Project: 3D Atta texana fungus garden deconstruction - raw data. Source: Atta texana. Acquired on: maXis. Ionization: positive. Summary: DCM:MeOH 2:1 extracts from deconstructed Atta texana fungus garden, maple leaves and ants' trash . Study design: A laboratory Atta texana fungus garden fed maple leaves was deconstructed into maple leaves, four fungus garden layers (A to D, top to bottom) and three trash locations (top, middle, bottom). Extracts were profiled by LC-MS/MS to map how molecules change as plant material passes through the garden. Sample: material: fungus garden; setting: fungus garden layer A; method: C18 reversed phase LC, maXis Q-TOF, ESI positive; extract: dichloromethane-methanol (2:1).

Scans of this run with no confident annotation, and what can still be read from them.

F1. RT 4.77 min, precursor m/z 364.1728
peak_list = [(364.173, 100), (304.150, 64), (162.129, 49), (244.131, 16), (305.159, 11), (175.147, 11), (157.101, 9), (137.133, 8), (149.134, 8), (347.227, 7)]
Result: Ion formula probably C17H27NNaO6+.
Peak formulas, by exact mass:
- 137.133 = C10H17+
- 157.101 = C12H13+
- 175.147 = C13H19+
- 244.131 = C13H19NNaO2+
- 304.150 = C15H23NNaO4+ (loss of C2H4O2)
- 305.159 = C15H24NNaO4+•
- 364.173 = precursor

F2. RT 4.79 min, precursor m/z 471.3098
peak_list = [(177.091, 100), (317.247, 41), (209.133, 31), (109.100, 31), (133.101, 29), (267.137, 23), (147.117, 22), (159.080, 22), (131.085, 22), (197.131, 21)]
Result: Ion formula probably C29H43O5+.
Peak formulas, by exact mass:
- 131.085 = C10H11+
- 133.101 = C10H13+
- 147.117 = C11H15+
- 159.080 = C11H11O+
- 177.091 = C11H13O2+
- 209.133 = C16H17+
- 267.137 = C18H19O2+
- 317.247 = C21H33O2+

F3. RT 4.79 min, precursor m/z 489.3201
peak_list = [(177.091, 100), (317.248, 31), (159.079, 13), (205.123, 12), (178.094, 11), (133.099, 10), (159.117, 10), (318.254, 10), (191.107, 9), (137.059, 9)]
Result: Ion formula probably C29H45O6+. A better scan would help confirm this.
Possible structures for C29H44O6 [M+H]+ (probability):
- CC(=O)OC1CC(=O)OC(C)(C)C2CCC3(C)C(CCC4C(C5(C)CCC(=O)O5)CCC43C)C12C, p=0.13
- something else, p=0.87
Peak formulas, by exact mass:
- 137.059 = C8H9O2+
- 159.079 = C11H11O+
- 159.117 = C12H15+
- 177.091 = C11H13O2+
- 191.107 = C12H15O2+
- 205.123 = C13H17O2+
- 317.248 = C21H33O2+

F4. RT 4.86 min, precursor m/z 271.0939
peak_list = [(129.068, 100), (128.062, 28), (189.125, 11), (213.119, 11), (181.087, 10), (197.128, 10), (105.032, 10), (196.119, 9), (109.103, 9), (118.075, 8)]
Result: Ion formula probably C14H16NaO4+.
Peak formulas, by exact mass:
- 128.062 = C10H8+•
- 181.087 = C10H13O3+ (loss of C4H3NaO)

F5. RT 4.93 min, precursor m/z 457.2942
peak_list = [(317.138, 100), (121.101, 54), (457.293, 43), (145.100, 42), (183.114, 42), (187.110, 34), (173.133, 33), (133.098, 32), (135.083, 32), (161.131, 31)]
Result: The ion is C28H41O5+.

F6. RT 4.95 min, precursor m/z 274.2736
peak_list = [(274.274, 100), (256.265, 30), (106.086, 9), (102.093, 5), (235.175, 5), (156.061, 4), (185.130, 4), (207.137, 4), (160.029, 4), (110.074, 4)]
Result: Ion formula probably C16H36NO2+.

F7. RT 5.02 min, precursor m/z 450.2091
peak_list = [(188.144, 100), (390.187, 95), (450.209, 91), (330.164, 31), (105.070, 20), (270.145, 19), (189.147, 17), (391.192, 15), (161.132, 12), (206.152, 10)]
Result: Neutral losses: C2H4O2 to 390.187, C6H12O6 to 270.145. By mass alone: 161.132 C12H17+, 105.070 C8H9+.

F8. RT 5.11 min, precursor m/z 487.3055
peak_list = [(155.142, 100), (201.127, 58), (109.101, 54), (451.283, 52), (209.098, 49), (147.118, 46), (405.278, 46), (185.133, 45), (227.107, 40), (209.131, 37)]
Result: Ion formula probably C29H43O6+. A better scan would help confirm this.
Peak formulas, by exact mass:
- 109.101 = C8H13+
- 155.142 = C10H19O+
- 185.133 = C14H17+
- 201.127 = C14H17O+
- 227.107 = C15H15O2+
- 405.278 = C28H37O2+ (loss of CH6O4)
- 451.283 = C29H39O4+ (loss of 2 H2O)
